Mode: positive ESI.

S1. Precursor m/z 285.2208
72.9707/0.043 80.9481/0.090 123.1170/0.101 [C9H15+] 147.0806/0.201 [C10H11O+] 197.1329/0.088 [C15H17+ loss of C5H12O] 285.2205/1.000 [C20H29O+ precursor]
Best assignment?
Ion formula probably C20H29O+. (p = 0.82). Retention time: 7.8 min.
Possible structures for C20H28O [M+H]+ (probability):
- 0.11 7-Dehydroabietanone, CC(C)c1ccc2c(c1)C(=O)CC1C(C)(C)CCCC21C
- 0.89 something else

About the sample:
Instrument: Q Exactive
Method: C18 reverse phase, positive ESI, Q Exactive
Run type: standard
Project: ONR Primary Bile acids
MassIVE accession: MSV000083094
